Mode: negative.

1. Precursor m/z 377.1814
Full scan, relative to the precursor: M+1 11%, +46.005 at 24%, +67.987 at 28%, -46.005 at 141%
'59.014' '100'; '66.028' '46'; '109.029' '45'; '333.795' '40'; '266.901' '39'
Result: Ion formula probably C17H29O9-. Estimated probability 0.57. RT 16.7 min. CE 30.
Fragment ions: 59.014 C2H3O2-; 109.029 C6H5O2-

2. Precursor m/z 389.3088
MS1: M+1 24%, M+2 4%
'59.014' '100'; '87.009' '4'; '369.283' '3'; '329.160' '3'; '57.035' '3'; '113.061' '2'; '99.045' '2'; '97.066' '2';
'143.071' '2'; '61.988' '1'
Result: Tentative formulas, best first: C22H45O3S-, score 0.82. If right, neutral C22H46O3S, [M-H]-. If C22H45O3S-: peaks explained: 87.009 C3H3O3-, 59.014 C2H3O2-. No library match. RT 16.7 min. CE 30.

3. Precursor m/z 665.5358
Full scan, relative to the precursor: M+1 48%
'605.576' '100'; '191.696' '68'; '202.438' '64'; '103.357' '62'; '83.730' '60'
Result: Reads as inorganic or metal-containing ion. A better scan would help confirm this. Estimated probability 0.78. RT 16.7 min. CE 30.

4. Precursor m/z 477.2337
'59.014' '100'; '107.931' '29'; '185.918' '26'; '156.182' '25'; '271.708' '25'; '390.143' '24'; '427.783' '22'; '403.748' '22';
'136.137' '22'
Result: Ion formula probably C22H37O11-. A better scan would help confirm this. Much of the strong signal is not assigned to this ion. The spectrum may be mixed. RT 16.7 min. CE 30.

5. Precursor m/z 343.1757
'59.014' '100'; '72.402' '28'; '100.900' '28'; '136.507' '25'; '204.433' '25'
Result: Composition C17H27O7-; not identified further. A better scan would help confirm this. Much of the strong signal is not assigned to this ion. The spectrum may be mixed. RT 16.7 min. CE 30.

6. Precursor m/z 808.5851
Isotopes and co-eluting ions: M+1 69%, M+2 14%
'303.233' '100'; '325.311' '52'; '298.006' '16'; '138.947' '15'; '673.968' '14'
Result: Ion formula probably C46H83NO8P-. RT 16.7 min. CE 30.
Fragment ions: 303.233 C20H31O2-; 325.311 C21H41O2-

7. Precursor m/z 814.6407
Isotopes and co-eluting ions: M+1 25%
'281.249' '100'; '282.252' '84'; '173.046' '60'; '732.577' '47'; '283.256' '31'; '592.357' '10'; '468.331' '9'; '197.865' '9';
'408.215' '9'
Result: A weak lead: HexCer 38:1;O2, C44H85NO8, [M+CH3COO]-. Estimated probability 0.58. RT 16.7 min. CE 30.
Fragment ions: 173.046 C7H9O5-; 281.249 C18H33O2-; 732.577 C44H78NO7-

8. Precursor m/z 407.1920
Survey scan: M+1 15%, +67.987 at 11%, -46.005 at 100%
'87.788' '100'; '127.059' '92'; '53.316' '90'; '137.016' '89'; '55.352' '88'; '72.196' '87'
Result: Ion formula probably C18H31O10-. A better scan would help confirm this. Much of the strong signal is not assigned to this ion. RT 16.7 min. CE 30.

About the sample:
Sample origin: Caenorhabditis elegans
Instrument: Thermo Orbitrap ID-X Tribrid
Preparation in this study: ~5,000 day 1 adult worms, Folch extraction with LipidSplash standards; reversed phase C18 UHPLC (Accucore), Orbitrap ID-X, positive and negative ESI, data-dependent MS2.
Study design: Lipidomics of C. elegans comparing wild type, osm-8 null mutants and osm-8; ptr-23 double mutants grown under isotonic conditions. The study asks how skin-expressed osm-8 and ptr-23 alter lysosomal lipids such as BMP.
This injection: genotype: osm-8(dr170) mutant; method: negative mode lipidomics, C18; medium: NGM plates with OP50, 51 mM NaCl; material: whole worms (day 1 adults); time: day 1 adult
Study: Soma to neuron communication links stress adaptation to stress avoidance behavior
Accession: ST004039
